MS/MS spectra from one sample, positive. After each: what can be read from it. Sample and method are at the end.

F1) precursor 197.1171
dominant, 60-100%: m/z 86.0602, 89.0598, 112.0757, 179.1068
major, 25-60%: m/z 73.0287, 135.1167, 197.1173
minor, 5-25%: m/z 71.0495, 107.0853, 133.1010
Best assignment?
Neutral losses: H2O to 179.1068, CH2O2 + H2O to 133.1010. The ion is C11H17O3+. Observed at 3.0 min.

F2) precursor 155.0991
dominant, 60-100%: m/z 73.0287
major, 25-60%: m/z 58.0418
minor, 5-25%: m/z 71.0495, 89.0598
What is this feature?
No confident formula. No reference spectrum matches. Observed at 3.0 min.

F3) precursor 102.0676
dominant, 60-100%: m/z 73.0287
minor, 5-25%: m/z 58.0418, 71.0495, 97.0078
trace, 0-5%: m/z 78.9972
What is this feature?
By mass alone: 73.0287 C3H5O2+, 71.0495 C4H7O+. No confident formula. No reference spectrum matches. Observed at 3.0 min.

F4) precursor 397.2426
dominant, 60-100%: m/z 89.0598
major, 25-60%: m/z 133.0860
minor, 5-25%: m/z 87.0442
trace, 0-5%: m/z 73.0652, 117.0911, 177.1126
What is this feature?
Ion formula probably C18H37O9+. Observed at 3.1 min.
Possible structures (probability): Nonaethylene glycol, OCCOCCOCCOCCOCCOCCOCCOCCOCCO as [M+H-H2O]+ 0.29; C=COCCOCCOCCOCCOCCOCCOCCOCCO as [M+H]+ 0.23; 1,4,7,10,13,16,19,22,25-nonaoxacycloheptacosane, C1COCCOCCOCCOCCOCCOCCOCCOCCO1 as [M+H]+ 0.11; CCOCCOCCOCCOCCOCCOCCOCCC(=O)OC as [M+H]+ 0.06; not listed 0.31

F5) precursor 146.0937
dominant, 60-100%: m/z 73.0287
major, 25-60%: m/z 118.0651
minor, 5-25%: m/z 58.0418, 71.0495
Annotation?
By mass alone: 73.0287 C3H5O2+, 71.0495 C4H7O+. No confident formula. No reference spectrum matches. Observed at 3.1 min.

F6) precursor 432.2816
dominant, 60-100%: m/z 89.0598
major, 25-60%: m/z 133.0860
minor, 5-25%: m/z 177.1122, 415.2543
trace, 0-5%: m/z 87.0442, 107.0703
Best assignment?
[M+NH4]+ of C18H38O10, probably Nonaethylene glycol, OCCOCCOCCOCCOCCOCCOCCOCCOCCO. Observed at 3.1 min.
Possible structures for C18H38O10 [M+NH4]+ (probability): Nonaethylene glycol, OCCOCCOCCOCCOCCOCCOCCOCCOCCO 0.88; not listed 0.12

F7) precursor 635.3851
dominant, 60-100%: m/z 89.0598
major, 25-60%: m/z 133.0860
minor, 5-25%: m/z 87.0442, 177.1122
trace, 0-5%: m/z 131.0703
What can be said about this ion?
Fragment formulas: 177.1122 C8H17O4+, 133.0860 C6H13O3+, 89.0598 C4H9O2+, 87.0442 C4H7O2+. [M+H]+ of C28H58O15, probably HO-PEG14-OH, OCCOCCOCCOCCOCCOCCOCCOCCOCCOCCOCCOCCOCCOCCO. Likely class: Organooxygen compounds. Observed at 3.1 min.
Possible structures for C28H58O15 [M+H]+ (probability): HO-PEG14-OH, OCCOCCOCCOCCOCCOCCOCCOCCOCCOCCOCCOCCOCCOCCO 0.83; not listed 0.17

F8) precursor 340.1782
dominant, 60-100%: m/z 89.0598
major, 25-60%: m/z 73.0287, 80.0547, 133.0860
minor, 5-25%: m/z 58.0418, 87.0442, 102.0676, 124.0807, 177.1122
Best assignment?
By mass alone: 133.0860 C6H13O3+, 89.0598 C4H9O2+, 87.0442 C4H7O2+, 73.0287 C3H5O2+. Possible markers: 133.0860 (polyethylene glycol unit), 89.0598 (polyethylene glycol unit). No confident formula. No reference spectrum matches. Observed at 3.2 min.

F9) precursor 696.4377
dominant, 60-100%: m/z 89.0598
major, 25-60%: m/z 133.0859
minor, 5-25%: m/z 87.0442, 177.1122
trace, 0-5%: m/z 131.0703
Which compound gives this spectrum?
Main product ions: 133.0859 C6H13O3+, 89.0598 C4H9O2+. [M+NH4]+ of C30H62O16, probably HO-PEG15-OH, OCCOCCOCCOCCOCCOCCOCCOCCOCCOCCOCCOCCOCCOCCOCCO. Likely class: Organooxygen compounds. Observed at 3.2 min.
Possible structures for C30H62O16 [M+NH4]+ (probability): HO-PEG15-OH, OCCOCCOCCOCCOCCOCCOCCOCCOCCOCCOCCOCCOCCOCCOCCO 0.89; not listed 0.11

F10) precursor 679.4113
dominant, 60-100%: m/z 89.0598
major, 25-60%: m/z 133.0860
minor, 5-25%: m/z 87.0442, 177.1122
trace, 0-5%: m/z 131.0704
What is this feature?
[M+H]+ of C30H62O16, probably HO-PEG15-OH, OCCOCCOCCOCCOCCOCCOCCOCCOCCOCCOCCOCCOCCOCCOCCO. Observed at 3.2 min.
Possible structures for C30H62O16 [M+H]+ (probability): HO-PEG15-OH, OCCOCCOCCOCCOCCOCCOCCOCCOCCOCCOCCOCCOCCOCCOCCO 0.86; not listed 0.14

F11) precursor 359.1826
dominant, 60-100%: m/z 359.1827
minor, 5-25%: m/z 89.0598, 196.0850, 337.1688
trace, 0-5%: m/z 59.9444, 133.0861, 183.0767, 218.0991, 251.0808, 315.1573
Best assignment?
By mass alone: 133.0861 C6H13O3+, 89.0598 C4H9O2+. Possible markers: 133.0861 (polyethylene glycol unit), 89.0598 (polyethylene glycol unit). No confident formula. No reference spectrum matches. Observed at 3.2 min.

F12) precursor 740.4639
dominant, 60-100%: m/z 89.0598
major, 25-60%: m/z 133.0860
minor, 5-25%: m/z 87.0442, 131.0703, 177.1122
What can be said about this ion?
[M+NH4]+ of C32H66O17, probably HO-PEG16-OH, OCCOCCOCCOCCOCCOCCOCCOCCOCCOCCOCCOCCOCCOCCOCCOCCO. Observed at 3.2 min.
Possible structures for C32H66O17 [M+NH4]+ (probability): HO-PEG16-OH, OCCOCCOCCOCCOCCOCCOCCOCCOCCOCCOCCOCCOCCOCCOCCOCCO 0.84; not listed 0.16

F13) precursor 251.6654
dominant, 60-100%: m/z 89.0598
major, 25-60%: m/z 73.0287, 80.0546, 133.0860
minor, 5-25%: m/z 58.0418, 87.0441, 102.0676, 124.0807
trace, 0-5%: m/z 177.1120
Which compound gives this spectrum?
No confident formula. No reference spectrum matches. Observed at 3.3 min.

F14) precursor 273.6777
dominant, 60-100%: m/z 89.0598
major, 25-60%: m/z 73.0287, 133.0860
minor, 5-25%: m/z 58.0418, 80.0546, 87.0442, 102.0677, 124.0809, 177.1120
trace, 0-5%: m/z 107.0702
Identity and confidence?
By mass alone: 73.0287 C3H5O2+. No confident formula. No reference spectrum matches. Observed at 3.3 min.

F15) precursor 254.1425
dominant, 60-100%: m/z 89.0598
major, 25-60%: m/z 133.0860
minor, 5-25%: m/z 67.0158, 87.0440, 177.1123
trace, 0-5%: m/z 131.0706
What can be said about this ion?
By mass alone: 133.0860 C6H13O3+, 89.0598 C4H9O2+. Possible markers: 133.0860 (polyethylene glycol unit), 89.0598 (polyethylene glycol unit). Candidate ion formulas, none certain: C10H24NO4S+, score 0.35. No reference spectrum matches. Observed at 3.3 min.

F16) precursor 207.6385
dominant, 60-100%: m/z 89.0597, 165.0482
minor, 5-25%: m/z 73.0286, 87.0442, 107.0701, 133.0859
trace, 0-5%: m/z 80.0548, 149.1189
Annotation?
No confident formula. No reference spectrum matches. Observed at 3.3 min.

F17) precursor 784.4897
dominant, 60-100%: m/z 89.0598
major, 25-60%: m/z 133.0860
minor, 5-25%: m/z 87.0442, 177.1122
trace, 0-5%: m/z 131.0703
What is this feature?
Assigned ions: 133.0860 C6H13O3+, 89.0598 C4H9O2+. [M+NH4]+ of C34H70O18, probably HO-PEG17-OH, OCCOCCOCCOCCOCCOCCOCCOCCOCCOCCOCCOCCOCCOCCOCCOCCOCCO. Observed at 3.3 min.
Possible structures for C34H70O18 [M+NH4]+ (probability): HO-PEG17-OH, OCCOCCOCCOCCOCCOCCOCCOCCOCCOCCOCCOCCOCCOCCOCCOCCOCCO 0.87; not listed 0.13

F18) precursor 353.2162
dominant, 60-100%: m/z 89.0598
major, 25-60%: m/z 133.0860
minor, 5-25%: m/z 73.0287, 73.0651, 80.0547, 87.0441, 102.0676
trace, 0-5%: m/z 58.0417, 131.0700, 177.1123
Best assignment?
The ion is C16H33O8+. Observed at 3.3 min.
Possible structures (probability): Octaethylene glycol, OCCOCCOCCOCCOCCOCCOCCOCCO as [M+H-H2O]+ 0.40; 1,4,7,10,13,16,19,22-octaoxacyclotetracosane, C1COCCOCCOCCOCCOCCOCCOCCO1 as [M+H]+ 0.39; not listed 0.21

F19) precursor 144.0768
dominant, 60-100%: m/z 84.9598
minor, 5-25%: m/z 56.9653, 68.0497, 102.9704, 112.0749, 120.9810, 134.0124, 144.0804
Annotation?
The ion is C5H10N3O2+. This scan alone may not settle the call. Some main peaks are unassigned, so the spectrum may be mixed. Observed at 3.3 min.

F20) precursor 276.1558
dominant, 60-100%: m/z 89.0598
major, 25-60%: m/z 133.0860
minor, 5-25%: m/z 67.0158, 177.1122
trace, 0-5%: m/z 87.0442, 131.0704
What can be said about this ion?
By mass alone: 133.0860 C6H13O3+, 89.0598 C4H9O2+. Possible markers: 133.0860 (polyethylene glycol unit), 89.0598 (polyethylene glycol unit). No confident formula. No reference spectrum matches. Observed at 3.3 min.

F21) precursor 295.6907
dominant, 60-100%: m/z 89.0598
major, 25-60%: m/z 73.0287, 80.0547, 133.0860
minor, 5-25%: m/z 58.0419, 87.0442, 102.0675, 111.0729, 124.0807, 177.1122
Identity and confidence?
By mass alone: 89.0598 C4H9O2+, 87.0442 C4H7O2+, 73.0287 C3H5O2+. Possible markers: 89.0598 (polyethylene glycol unit). No confident formula. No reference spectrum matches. Observed at 3.3 min.

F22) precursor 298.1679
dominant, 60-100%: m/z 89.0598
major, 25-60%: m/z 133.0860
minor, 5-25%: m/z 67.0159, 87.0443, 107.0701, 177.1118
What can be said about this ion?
By mass alone: 133.0860 C6H13O3+, 107.0701 C4H11O3+, 89.0598 C4H9O2+, 87.0443 C4H7O2+. Possible markers: 133.0860 (polyethylene glycol unit), 89.0598 (polyethylene glycol unit). Candidate ion formulas, none certain: C12H28NO5S+, score 0.70. If right, neutral C12H27NO5S, [M+H]+. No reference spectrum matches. Observed at 3.4 min.

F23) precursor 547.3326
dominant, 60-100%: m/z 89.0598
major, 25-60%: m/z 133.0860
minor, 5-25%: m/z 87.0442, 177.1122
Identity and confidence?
[M+H]+ of C24H50O13, probably dodecaethylene glycol, OCCOCCOCCOCCOCCOCCOCCOCCOCCOCCOCCOCCO. Likely class: Organooxygen compounds. Observed at 3.4 min.
Possible structures for C24H50O13 [M+H]+ (probability): dodecaethylene glycol, OCCOCCOCCOCCOCCOCCOCCOCCOCCOCCOCCOCCO 0.84; not listed 0.16

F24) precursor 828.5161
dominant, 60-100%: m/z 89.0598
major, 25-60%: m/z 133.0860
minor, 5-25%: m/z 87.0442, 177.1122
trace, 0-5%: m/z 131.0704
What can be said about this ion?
[M+NH4]+ of C36H74O19, probably OCCOCCOCCOCCOCCOCCOCCOCCOCCOCCOCCOCCOCCOCCOCCOCCOCCOCCO. Observed at 3.4 min.
Possible structures for C36H74O19 [M+NH4]+ (probability): OCCOCCOCCOCCOCCOCCOCCOCCOCCOCCOCCOCCOCCOCCOCCOCCOCCOCCO 0.70; not listed 0.30

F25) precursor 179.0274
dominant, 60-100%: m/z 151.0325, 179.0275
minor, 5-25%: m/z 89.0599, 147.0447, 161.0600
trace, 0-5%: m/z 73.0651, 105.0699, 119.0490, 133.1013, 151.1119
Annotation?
Neutral losses: CO to 151.0325. Ion C8H7N2OS+, likely [M+H]+ of C8H6N2OS; structure open. Observed at 3.4 min.

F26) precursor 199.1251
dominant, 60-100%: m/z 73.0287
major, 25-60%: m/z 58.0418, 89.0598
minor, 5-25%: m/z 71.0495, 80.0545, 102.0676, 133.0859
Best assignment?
No confident formula. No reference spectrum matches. Observed at 3.4 min.

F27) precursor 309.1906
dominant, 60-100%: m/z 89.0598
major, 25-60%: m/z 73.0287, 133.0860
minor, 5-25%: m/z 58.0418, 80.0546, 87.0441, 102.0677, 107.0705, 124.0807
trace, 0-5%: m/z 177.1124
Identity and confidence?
The ion is C14H29O7+. Observed at 3.4 min.
Possible structures (probability): heptaethylene glycol, OCCOCCOCCOCCOCCOCCOCCO as [M+H-H2O]+ 0.30; 21-Crown-7, C1COCCOCCOCCOCCOCCOCCO1 as [M+H]+ 0.12; C=COCCOCCOCCOCCOCCOCCO as [M+H]+ 0.03; not listed 0.55

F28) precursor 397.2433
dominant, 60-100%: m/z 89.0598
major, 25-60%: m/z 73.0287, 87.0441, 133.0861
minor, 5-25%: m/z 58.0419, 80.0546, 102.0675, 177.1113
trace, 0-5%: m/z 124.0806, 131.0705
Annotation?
Ion formula probably C19H33N4O5+. This scan alone may not settle the call. Observed at 3.5 min.

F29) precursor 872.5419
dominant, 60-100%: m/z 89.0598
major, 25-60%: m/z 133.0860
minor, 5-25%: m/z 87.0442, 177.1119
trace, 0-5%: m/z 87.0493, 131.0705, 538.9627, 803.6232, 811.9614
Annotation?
[M+NH4]+ of C38H78O20, probably OCCOCCOCCOCCOCCOCCOCCOCCOCCOCCOCCOCCOCCOCCOCCOCCOCCOCCOCCO. Likely class: Organooxygen compounds. Observed at 3.5 min.
Possible structures for C38H78O20 [M+NH4]+ (probability): OCCOCCOCCOCCOCCOCCOCCOCCOCCOCCOCCOCCOCCOCCOCCOCCOCCOCCOCCO 0.72; not listed 0.28

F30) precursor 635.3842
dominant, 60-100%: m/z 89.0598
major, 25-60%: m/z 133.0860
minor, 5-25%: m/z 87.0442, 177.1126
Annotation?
[M+H]+ of C28H58O15, probably HO-PEG14-OH, OCCOCCOCCOCCOCCOCCOCCOCCOCCOCCOCCOCCOCCOCCO. Likely class: Organooxygen compounds. Observed at 3.6 min.
Possible structures for C28H58O15 [M+H]+ (probability): HO-PEG14-OH, OCCOCCOCCOCCOCCOCCOCCOCCOCCOCCOCCOCCOCCOCCO 0.83; not listed 0.17

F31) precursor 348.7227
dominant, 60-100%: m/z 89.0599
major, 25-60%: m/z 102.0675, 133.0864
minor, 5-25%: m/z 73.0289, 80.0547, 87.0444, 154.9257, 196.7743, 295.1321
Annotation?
By mass alone: 133.0864 C6H13O3+, 89.0599 C4H9O2+, 87.0444 C4H7O2+, 73.0289 C3H5O2+. Possible markers: 133.0864 (polyethylene glycol unit), 89.0599 (polyethylene glycol unit). No confident formula. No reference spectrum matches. Observed at 3.6 min.

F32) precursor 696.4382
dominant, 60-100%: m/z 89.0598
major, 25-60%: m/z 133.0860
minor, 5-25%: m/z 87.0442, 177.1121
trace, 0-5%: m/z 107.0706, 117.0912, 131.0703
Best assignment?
Peaks explained: 133.0860 C6H13O3+, 89.0598 C4H9O2+. [M+NH4]+ of C30H62O16, probably HO-PEG15-OH, OCCOCCOCCOCCOCCOCCOCCOCCOCCOCCOCCOCCOCCOCCOCCO. Observed at 3.6 min.
Possible structures for C30H62O16 [M+NH4]+ (probability): HO-PEG15-OH, OCCOCCOCCOCCOCCOCCOCCOCCOCCOCCOCCOCCOCCOCCOCCO 0.89; not listed 0.11

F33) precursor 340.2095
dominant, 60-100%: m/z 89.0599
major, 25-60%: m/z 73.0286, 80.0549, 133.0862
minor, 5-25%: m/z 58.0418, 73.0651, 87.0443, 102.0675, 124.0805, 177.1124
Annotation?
Ion formula probably C16H31NNaO5+. This ion alone may not settle the call. Observed at 3.6 min.

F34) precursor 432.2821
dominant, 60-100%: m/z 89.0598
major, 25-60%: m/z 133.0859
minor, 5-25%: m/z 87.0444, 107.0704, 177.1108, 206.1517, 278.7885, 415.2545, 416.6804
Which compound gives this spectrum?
Fragments: 415.2545 C18H39O10+, 133.0859 C6H13O3+, 107.0704 C4H11O3+, 89.0598 C4H9O2+, 87.0444 C4H7O2+. [M+NH4]+ of C18H38O10, probably Nonaethylene glycol, OCCOCCOCCOCCOCCOCCOCCOCCOCCO. Likely class: Organooxygen compounds. Observed at 3.6 min.
Possible structures for C18H38O10 [M+NH4]+ (probability): Nonaethylene glycol, OCCOCCOCCOCCOCCOCCOCCOCCOCCO 0.86; not listed 0.14

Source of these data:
Source given for the study: environmental samples
Mass spectrometer: Q Exactive
Sample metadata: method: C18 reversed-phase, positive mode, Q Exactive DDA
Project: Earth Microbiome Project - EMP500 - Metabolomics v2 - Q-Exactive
